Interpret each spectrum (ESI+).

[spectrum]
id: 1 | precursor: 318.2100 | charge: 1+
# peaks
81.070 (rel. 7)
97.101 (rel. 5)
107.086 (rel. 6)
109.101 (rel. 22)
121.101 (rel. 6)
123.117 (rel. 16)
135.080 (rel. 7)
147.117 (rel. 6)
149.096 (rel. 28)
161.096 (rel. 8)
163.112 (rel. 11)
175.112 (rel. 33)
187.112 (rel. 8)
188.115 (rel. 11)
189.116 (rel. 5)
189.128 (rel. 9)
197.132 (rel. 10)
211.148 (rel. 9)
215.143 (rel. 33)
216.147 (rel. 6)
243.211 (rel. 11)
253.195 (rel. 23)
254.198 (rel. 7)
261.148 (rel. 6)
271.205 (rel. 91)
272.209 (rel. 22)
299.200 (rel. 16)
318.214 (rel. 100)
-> Low-mass fragments fit 123.117 C9H15+, 109.101 C8H13+, 107.086 C8H11+, 97.101 C7H13+, 81.070 C6H9+. No formula scored well. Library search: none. Elutes at 5.1 min.

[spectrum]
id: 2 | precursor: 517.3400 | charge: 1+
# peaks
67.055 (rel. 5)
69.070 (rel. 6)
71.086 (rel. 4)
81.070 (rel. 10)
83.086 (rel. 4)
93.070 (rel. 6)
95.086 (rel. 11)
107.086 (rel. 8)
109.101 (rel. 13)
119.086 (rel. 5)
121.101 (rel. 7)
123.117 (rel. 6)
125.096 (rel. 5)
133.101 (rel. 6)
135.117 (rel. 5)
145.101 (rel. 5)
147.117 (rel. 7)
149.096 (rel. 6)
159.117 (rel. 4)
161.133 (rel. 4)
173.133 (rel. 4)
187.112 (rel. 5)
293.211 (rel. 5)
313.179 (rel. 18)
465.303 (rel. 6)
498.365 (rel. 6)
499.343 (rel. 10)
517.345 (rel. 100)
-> Low-mass fragments fit 173.133 C13H17+, 161.133 C12H17+, 159.117 C12H15+, 147.117 C11H15+, 145.101 C11H13+, 135.117 C10H15+, 133.101 C10H13+, 123.117 C9H15+, 119.086 C9H11+, 109.101 C8H13+, 107.086 C8H11+, 95.086 C7H11+, 93.070 C7H9+, 83.086 C6H11+, 81.070 C6H9+, 71.086 C5H11+, 69.070 C5H9+, 67.055 C5H7+. No formula scored well. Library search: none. Elutes at 5.1 min.

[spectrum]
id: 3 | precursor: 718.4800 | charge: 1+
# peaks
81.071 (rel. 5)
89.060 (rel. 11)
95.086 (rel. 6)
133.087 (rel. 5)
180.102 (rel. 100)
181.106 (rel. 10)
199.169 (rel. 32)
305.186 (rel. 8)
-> Low-mass fragments fit 133.087 C6H13O3+, 95.086 C7H11+, 89.060 C4H9O2+. No formula scored well. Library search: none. Elutes at 5.1 min.

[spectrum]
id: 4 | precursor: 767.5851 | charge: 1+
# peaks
81.070 (rel. 8) C6H9+
95.086 (rel. 7) C7H11+
107.085 (rel. 5) C8H11+
109.101 (rel. 6) C8H13+
121.101 (rel. 6)
133.101 (rel. 4)
135.117 (rel. 10) C10H15+
147.117 (rel. 6) C11H15+
149.133 (rel. 8) C11H17+
161.133 (rel. 8) C12H17+
163.148 (rel. 5) C12H19+
175.148 (rel. 7) C13H19+
181.122 (rel. 4)
189.164 (rel. 5) C14H21+
195.138 (rel. 8) C12H19O2+
201.164 (rel. 4) C15H21+
203.179 (rel. 3)
215.180 (rel. 11) C16H23+
221.154 (rel. 7) C14H21O2+
229.195 (rel. 5) C17H25+
243.211 (rel. 6) C18H27+
247.169 (rel. 6) C16H23O2+
261.185 (rel. 4) C17H25O2+
275.200 (rel. 5) C18H27O2+
321.257 (rel. 7) C24H33+
339.268 (rel. 14) C24H35O+
357.279 (rel. 100) C24H37O2+
358.282 (rel. 24)
-> Tentatively CC(CCC(=O)OC1CCC2(C)C(CCC3C2CC(O)C2(C)C(C(C)CCC(=O)O)CCC32)C1)C1CCC2C3CCC4CC(O)CCC4(C)C3CC(O)C12C or a related isomer (C48H78O7, [M+H]+). Elutes at 5.0 min.

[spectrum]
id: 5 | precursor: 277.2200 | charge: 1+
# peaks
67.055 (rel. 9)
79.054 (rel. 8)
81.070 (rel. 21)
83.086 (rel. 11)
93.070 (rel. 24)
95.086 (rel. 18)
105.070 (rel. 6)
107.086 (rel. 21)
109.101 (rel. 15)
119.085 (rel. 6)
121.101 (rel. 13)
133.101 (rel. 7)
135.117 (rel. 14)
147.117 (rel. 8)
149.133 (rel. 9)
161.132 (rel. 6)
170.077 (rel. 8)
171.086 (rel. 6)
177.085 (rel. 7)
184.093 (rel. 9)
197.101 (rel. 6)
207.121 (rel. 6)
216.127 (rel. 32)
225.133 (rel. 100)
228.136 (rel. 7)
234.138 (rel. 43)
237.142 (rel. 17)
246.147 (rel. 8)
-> Low-mass fragments fit 67.055 C5H7+. No formula scored well. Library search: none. Elutes at 4.9 min.

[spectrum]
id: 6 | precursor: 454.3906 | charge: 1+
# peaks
69.072 (rel. 7)
81.072 (rel. 12)
93.072 (rel. 6)
95.088 (rel. 16)
107.088 (rel. 11)
109.104 (rel. 14)
119.088 (rel. 8)
121.104 (rel. 10)
123.119 (rel. 7)
133.104 (rel. 8)
135.119 (rel. 8)
145.104 (rel. 11)
147.119 (rel. 10)
149.099 (rel. 10)
159.120 (rel. 11)
161.135 (rel. 8)
173.135 (rel. 6)
201.164 (rel. 6) C15H21+
213.164 (rel. 9) C16H21+
227.180 (rel. 7) C17H23+
253.195 (rel. 9)
255.211 (rel. 10)
313.273 (rel. 41) C19H37O3+ (loss of C8H15NO)
314.277 (rel. 9)
383.331 (rel. 100) C27H43O+ (loss of H9NO3)
384.334 (rel. 30)
401.342 (rel. 48) C27H45O2+ (loss of 2 H2O + NH3)
402.345 (rel. 15)
-> Best ion formula, uncertain: C27H52NO4+. This scan alone may not settle the call. Elutes at 5.1 min.
Chance of each structure for C27H48O4 [M+NH4]+: 5beta-cholestane-3alpha,7alpha,12alpha,26-tetrol, CC(CO)CCCC(C)C1CCC2C3C(O)CC4CC(O)CCC4(C)C3CC(O)C12C 22% | none of these 78%

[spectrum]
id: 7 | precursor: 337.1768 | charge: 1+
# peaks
67.055 (rel. 6) C5H7+
69.070 (rel. 8) C5H9+
71.086 (rel. 5) C5H11+
75.026 (rel. 8)
81.070 (rel. 14) C6H9+
83.086 (rel. 6) C6H11+
93.070 (rel. 8) C7H9+
95.086 (rel. 15) C7H11+
105.070 (rel. 5) C8H9+
107.086 (rel. 8) C8H11+
109.101 (rel. 10) C8H13+
119.086 (rel. 6) C9H11+
121.101 (rel. 10)
123.117 (rel. 6) C9H15+
133.101 (rel. 9) C10H13+
135.117 (rel. 7) C10H15+
137.060 (rel. 5) C8H9O2+
147.117 (rel. 6) C11H15+ (loss of C9H11NaO3)
149.096 (rel. 74) C10H13O+ (loss of C10H13NaO2)
150.100 (rel. 10)
159.117 (rel. 6) C12H15+ (loss of C8H11NaO3)
173.133 (rel. 5) C13H17+ (loss of C7H9NaO3)
188.110 (rel. 12)
200.111 (rel. 7)
245.155 (rel. 8)
301.215 (rel. 6)
319.225 (rel. 8)
337.178 (rel. 100) C20H26NaO3+ precursor
-> Tentatively 4-Oxoretinoic acid, CC(C=CC1=C(C)C(=O)CCC1(C)C)=CC=CC(C)=CC(=O)O or a related isomer (C20H26O3, [M+Na]+). This scan alone may not settle the call. Elutes at 5.1 min.
Chance of each structure for C20H26O3 [M+Na]+: 4-Oxoretinoic acid, CC(C=CC1=C(C)C(=O)CCC1(C)C)=CC=CC(C)=CC(=O)O 28% | CC(C)C1=C2C3CC=C(C=O)CC(=O)C3(C)CCC2(C=O)CC1 4% | Momilactone A, C=CC1(C)CCC2C(=CC3OC(=O)C4(C)C(=O)CCC2(C)C34)C1 4% | DACP analog of retinoic acid, CC(=O)C1=C(C=CC(C)=CC=CC(C)=CC(=O)O)C(C)(C)CC1 3% | none of these 61%

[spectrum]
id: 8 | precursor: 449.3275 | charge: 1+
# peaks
57.070 (rel. 10) C4H9+
69.070 (rel. 22) C5H9+
71.086 (rel. 5) C5H11+
81.070 (rel. 24) C6H9+
83.086 (rel. 32) C6H11+
89.060 (rel. 9)
93.070 (rel. 21) C7H9+
95.086 (rel. 29) C7H11+
97.101 (rel. 7) C7H13+
107.086 (rel. 21) C8H11+
109.101 (rel. 16) C8H13+
111.081 (rel. 15) C7H11O+
121.101 (rel. 21)
123.117 (rel. 8) C9H15+
149.096 (rel. 8) C10H13O+
149.133 (rel. 37) C11H17+
167.143 (rel. 8) C11H19O+
189.127 (rel. 7) C13H17O+
190.131 (rel. 5)
237.148 (rel. 6) C14H21O3+
247.169 (rel. 7) C16H23O2+
263.164 (rel. 18) C16H23O3+ (loss of C11H22O2)
265.179 (rel. 8) C16H25O3+ (loss of C11H20O2)
395.294 (rel. 5) C27H39O2+ (loss of 3 H2O)
397.310 (rel. 23)
413.306 (rel. 6) C27H41O3+ (loss of 2 H2O)
431.316 (rel. 100) C27H43O4+ (loss of H2O)
432.319 (rel. 33)
-> Best ion formula, uncertain: C27H45O5+. This ion alone may not settle the call. Elutes at 5.2 min.

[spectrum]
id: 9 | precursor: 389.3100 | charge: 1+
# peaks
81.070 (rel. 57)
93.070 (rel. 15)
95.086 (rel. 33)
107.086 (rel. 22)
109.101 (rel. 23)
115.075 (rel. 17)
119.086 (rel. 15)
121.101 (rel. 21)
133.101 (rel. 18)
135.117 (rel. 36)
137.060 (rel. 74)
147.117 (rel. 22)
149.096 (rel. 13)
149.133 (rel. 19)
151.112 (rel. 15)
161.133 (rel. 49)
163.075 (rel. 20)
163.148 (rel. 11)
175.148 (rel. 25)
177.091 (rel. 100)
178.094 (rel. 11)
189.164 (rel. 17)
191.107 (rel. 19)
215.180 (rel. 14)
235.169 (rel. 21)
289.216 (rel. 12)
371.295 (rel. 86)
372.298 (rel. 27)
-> Low-mass fragments fit 163.148 C12H19+, 161.133 C12H17+, 149.133 C11H17+, 147.117 C11H15+, 135.117 C10H15+, 133.101 C10H13+, 119.086 C9H11+, 109.101 C8H13+, 107.086 C8H11+, 95.086 C7H11+, 93.070 C7H9+, 81.070 C6H9+. No formula scored well. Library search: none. Elutes at 5.1 min.

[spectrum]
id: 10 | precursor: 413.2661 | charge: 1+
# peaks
81.070 (rel. 1) C6H9+
93.070 (rel. 1) C7H9+
95.086 (rel. 1) C7H11+
107.085 (rel. 2) C8H11+
109.101 (rel. 2) C8H13+
119.086 (rel. 1) C9H11+
121.101 (rel. 2)
133.101 (rel. 1) C10H13+
135.117 (rel. 2) C10H15+
145.101 (rel. 1) C11H13+
147.117 (rel. 2) C11H15+
157.101 (rel. 1) C12H13+
159.117 (rel. 2) C12H15+
161.133 (rel. 1) C12H17+
173.132 (rel. 1) C13H17+
185.132 (rel. 1) C14H17+
199.148 (rel. 1) C15H19+
211.148 (rel. 1) C16H19+
213.164 (rel. 2) C16H21+
227.179 (rel. 1) C17H23+ (loss of C7H15NaO4)
247.169 (rel. 1) C16H23O2+ (loss of C8H15NaO2)
319.242 (rel. 2)
337.252 (rel. 7)
355.263 (rel. 19) C24H35O2+ (loss of H3NaO2)
359.285 (rel. 2)
373.274 (rel. 5) C24H37O3+ (loss of HNaO)
395.293 (rel. 1)
413.266 (rel. 100) C24H38NaO4+ precursor
-> Likely formula C24H38O4 ([M+Na]+, ion C24H38NaO4+). Likely class: Steroids and steroid derivatives. Elutes at 5.0 min.
Chance of each structure for C24H38O4 [M+Na]+: Apocholic acid, CC(CCC(=O)O)C1CCC2=C3CCC4CC(O)CCC4(C)C3CC(O)C21C 21% | 3a,7k-chenodeoxy-cholic-acid, CC(CCC(=O)O)C1CCC2C3C(=O)CC4CC(O)CCC4(C)C3CCC12C 19% | 6beta-Hydroxy-3-oxo-5beta-cholan-24-oic Acid, CC(CCC(=O)O)C1CCC2C3CC(O)C4CC(=O)CCC4(C)C3CCC12C 6% | 3beta-Hydroxy-11-oxo-5beta-cholan-24-oic Acid, CC(CCC(=O)O)C1CCC2C3CCC4CC(O)CCC4(C)C3C(=O)CC12C 6% | none of these 48%

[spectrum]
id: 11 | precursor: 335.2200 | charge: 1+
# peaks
95.086 (rel. 4)
151.075 (rel. 100) C9H11O2+ (loss of C11H20O2)
152.079 (rel. 9)
191.107 (rel. 12) C12H15O2+ (loss of C8H16O2)
205.123 (rel. 3)
253.195 (rel. 5) C19H25+ (loss of CH6O4)
299.200 (rel. 6) C20H27O2+ (loss of 2 H2O)
317.211 (rel. 8) C20H29O3+ (loss of H2O)
335.219 (rel. 19) C20H31O4+ precursor
-> Tentatively 7'-Carboxy-gamma-chromanol, Cc1c(O)cc2c(c1C)OC(C)(CCCC(C)CCC(=O)O)CC2 (C20H30O4, [M+H]+). Likely class: Benzopyrans. Elutes at 5.0 min.
Chance of each structure for C20H30O4 [M+H]+: 7'-Carboxy-gamma-chromanol, Cc1c(O)cc2c(c1C)OC(C)(CCCC(C)CCC(=O)O)CC2 53% | CC(=O)C(C)CCCC(C)(O)CCC1=C(C)C(=O)C(C)=C(C)C1=O 3% | none of these 44%

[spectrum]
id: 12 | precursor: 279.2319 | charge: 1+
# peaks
55.055 (rel. 10) C4H7+
56.965 (rel. 8)
57.070 (rel. 54) C4H9+
67.055 (rel. 44) C5H7+
69.070 (rel. 19) C5H9+
71.086 (rel. 17) C5H11+
79.054 (rel. 11) C6H7+
81.070 (rel. 70) C6H9+ (loss of C12H22O2)
83.086 (rel. 14) C6H11+ (loss of C12H20O2)
93.070 (rel. 23) C7H9+ (loss of C11H22O2)
95.086 (rel. 53) C7H11+ (loss of C11H20O2)
105.070 (rel. 8) C8H9+ (loss of C10H22O2)
107.086 (rel. 19) C8H11+ (loss of C10H20O2)
109.101 (rel. 39) C8H13+ (loss of C10H18O2)
119.086 (rel. 11) C9H11+ (loss of C9H20O2)
121.101 (rel. 24)
123.117 (rel. 17) C9H15+ (loss of C9H16O2)
127.112 (rel. 17) C8H15O+ (loss of C10H16O)
135.117 (rel. 20) C10H15+ (loss of C8H16O2)
137.133 (rel. 9) C10H17+ (loss of C8H14O2)
147.117 (rel. 11) C11H15+ (loss of C7H16O2)
149.024 (rel. 100)
149.096 (rel. 16) C10H13O+ (loss of C8H18O)
149.133 (rel. 10) C11H17+ (loss of C7H14O2)
150.027 (rel. 10)
159.117 (rel. 8)
261.220 (rel. 10) C18H29O+ (loss of H2O)
279.232 (rel. 52) C18H31O2+ precursor
-> The ion is C18H31O2+. Likely class: Fatty Acyls. Elutes at 4.9 min.

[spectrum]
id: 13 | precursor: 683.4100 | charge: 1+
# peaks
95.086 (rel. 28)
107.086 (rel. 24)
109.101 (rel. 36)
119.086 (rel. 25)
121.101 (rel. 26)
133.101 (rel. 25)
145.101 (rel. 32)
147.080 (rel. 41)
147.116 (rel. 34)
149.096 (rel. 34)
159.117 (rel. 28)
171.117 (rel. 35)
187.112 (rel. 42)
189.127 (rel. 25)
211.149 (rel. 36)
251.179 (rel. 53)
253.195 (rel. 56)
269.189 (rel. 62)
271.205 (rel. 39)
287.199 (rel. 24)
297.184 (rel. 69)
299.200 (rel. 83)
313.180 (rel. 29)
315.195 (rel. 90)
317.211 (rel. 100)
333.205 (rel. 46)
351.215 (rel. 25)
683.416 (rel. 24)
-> Low-mass fragments fit 171.117 C13H15+, 159.117 C12H15+, 147.116 C11H15+, 145.101 C11H13+, 133.101 C10H13+, 119.086 C9H11+, 109.101 C8H13+, 107.086 C8H11+, 95.086 C7H11+. No formula scored well. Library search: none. Elutes at 5.1 min.

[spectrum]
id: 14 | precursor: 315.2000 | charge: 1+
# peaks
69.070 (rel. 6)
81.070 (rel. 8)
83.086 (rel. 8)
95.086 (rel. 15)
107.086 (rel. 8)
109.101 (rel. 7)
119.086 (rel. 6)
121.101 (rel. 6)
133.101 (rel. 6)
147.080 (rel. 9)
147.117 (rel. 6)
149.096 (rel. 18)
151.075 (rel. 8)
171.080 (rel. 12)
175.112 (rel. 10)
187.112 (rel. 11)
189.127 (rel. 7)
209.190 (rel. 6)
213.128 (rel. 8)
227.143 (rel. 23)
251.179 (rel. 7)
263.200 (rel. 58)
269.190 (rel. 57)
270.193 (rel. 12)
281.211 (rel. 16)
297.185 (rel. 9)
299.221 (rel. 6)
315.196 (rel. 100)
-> Low-mass fragments fit 109.101 C8H13+, 107.086 C8H11+, 95.086 C7H11+, 83.086 C6H11+, 81.070 C6H9+, 69.070 C5H9+. No formula scored well. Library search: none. Elutes at 4.9 min.

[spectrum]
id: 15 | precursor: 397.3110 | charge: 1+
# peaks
81.070 (rel. 16) C6H9+
93.070 (rel. 6) C7H9+
95.086 (rel. 13) C7H11+
107.086 (rel. 10) C8H11+
109.101 (rel. 10) C8H13+
119.086 (rel. 6) C9H11+
121.101 (rel. 10)
133.101 (rel. 8) C10H13+
135.117 (rel. 15) C10H15+
147.117 (rel. 9) C11H15+
149.133 (rel. 12) C11H17+
159.117 (rel. 6) C12H15+
161.133 (rel. 11) C12H17+
167.107 (rel. 5) C10H15O2+
175.148 (rel. 13) C13H19+
181.122 (rel. 7) C11H17O2+
189.164 (rel. 12) C14H21+
195.138 (rel. 17) C12H19O2+
201.164 (rel. 9) C15H21+ (loss of C12H20O2)
203.180 (rel. 9) C15H23+ (loss of C12H18O2)
215.180 (rel. 19) C16H23+ (loss of C11H18O2)
221.154 (rel. 6) C14H21O2+ (loss of C13H20)
229.195 (rel. 13) C17H25+ (loss of C10H16O2)
243.211 (rel. 13) C18H27+ (loss of C9H14O2)
247.169 (rel. 5) C16H23O2+ (loss of C11H18)
321.257 (rel. 17) C24H33+ (loss of C3H8O2)
339.268 (rel. 33) C24H35O+ (loss of C3H6O)
357.279 (rel. 100) C24H37O2+ (loss of C3H4)
-> Likely formula C27H44O4 ([M+H-2H2O]+, ion C27H41O2+). Elutes at 4.9 min.
Chance of each structure for C27H44O4 [M+H-2H2O]+: C=CCOC(=O)CCC(C)C1CCC2C3CCC4CC(O)CCC4(C)C3CC(O)C12C 35% | C=CCC1C(O)C2C3CCC(C(C)CCC(=O)O)C3(C)CCC2C2(C)CCC(O)CC12 5% | Isolithocholic acid, acetate-methyl ester, COC(=O)CCC(C)C1CCC2C3CCC4CC(OC(C)=O)CCC4(C)C3CCC12C 4% | CC(=O)OC1CC2CC(C)CCC2(C)C2CCC3(C)C(C(C)CCC(=O)O)CCC3C12 4% | none of these 52%

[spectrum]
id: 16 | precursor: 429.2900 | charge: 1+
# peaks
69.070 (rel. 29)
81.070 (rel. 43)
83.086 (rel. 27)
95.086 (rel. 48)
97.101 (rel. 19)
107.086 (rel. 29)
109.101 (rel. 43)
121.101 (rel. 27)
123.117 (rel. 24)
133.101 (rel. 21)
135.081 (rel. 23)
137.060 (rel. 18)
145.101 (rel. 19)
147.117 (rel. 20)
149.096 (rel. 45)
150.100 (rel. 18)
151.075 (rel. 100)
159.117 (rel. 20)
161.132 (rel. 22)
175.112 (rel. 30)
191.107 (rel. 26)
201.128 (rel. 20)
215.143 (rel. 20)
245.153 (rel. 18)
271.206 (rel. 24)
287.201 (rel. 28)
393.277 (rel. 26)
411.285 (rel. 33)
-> Low-mass fragments fit 161.132 C12H17+, 159.117 C12H15+, 147.117 C11H15+, 145.101 C11H13+, 135.081 C9H11O+, 133.101 C10H13+, 123.117 C9H15+, 109.101 C8H13+, 107.086 C8H11+, 97.101 C7H13+, 95.086 C7H11+, 83.086 C6H11+, 81.070 C6H9+, 69.070 C5H9+. No formula scored well. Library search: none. Elutes at 4.9 min.

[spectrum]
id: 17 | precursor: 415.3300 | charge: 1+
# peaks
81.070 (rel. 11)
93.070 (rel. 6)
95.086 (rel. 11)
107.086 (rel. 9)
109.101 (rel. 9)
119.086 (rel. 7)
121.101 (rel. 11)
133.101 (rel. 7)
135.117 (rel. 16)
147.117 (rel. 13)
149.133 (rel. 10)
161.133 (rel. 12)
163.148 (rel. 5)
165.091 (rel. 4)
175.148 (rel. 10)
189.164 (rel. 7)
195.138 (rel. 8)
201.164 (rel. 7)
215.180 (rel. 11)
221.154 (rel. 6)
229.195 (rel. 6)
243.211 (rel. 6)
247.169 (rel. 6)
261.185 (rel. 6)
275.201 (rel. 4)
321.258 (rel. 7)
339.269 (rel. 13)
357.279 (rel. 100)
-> Low-mass fragments fit 163.148 C12H19+, 161.133 C12H17+, 149.133 C11H17+, 147.117 C11H15+, 135.117 C10H15+, 133.101 C10H13+, 119.086 C9H11+, 109.101 C8H13+, 107.086 C8H11+, 95.086 C7H11+, 93.070 C7H9+, 81.070 C6H9+. Tentative formulas, best first: C26H43N2O2+, score 0.20. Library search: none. Elutes at 4.9 min.

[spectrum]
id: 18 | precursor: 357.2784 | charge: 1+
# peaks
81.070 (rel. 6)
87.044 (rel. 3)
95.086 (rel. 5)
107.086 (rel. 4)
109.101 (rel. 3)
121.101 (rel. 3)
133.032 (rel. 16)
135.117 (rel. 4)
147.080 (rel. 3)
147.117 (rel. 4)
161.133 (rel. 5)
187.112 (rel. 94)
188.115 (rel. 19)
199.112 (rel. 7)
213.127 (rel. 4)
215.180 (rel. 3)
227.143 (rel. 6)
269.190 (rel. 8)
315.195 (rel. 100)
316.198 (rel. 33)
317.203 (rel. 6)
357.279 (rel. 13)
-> Best ion formula, uncertain: C24H37O2+. Some main peaks are unassigned, so the spectrum may be mixed. Elutes at 5.1 min.

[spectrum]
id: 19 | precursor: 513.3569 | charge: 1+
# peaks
57.070 (rel. 4) C4H9+
69.070 (rel. 4) C5H9+
81.070 (rel. 8) C6H9+
83.086 (rel. 4) C6H11+
93.070 (rel. 5) C7H9+
95.086 (rel. 9) C7H11+
97.101 (rel. 4) C7H13+
105.070 (rel. 4) C8H9+
107.086 (rel. 6) C8H11+
109.101 (rel. 9) C8H13+
119.086 (rel. 3) C9H11+
121.101 (rel. 6)
123.117 (rel. 5) C9H15+
133.102 (rel. 4) C10H13+
135.117 (rel. 4) C10H15+
145.101 (rel. 3) C11H13+
147.117 (rel. 4) C11H15+
149.096 (rel. 6) C10H13O+
159.117 (rel. 3) C12H15+
165.091 (rel. 9) C10H13O2+
180.103 (rel. 4)
345.241 (rel. 6) C22H33O3+ (loss of C10H16O2)
361.234 (rel. 6)
388.211 (rel. 6)
417.303 (rel. 4) C26H41O4+ (loss of C6H8O)
495.345 (rel. 13) C32H47O4+ (loss of H2O)
496.350 (rel. 5)
513.357 (rel. 100) C32H49O5+ precursor
-> Best ion formula, uncertain: C32H49O5+. This scan alone may not settle the call. Elutes at 5.0 min.

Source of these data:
Sample origin: Rattus norvegicus
Mass spectrometer: Q Exactive
Run details: material: feces
Study: ONR RatStudy
Accession: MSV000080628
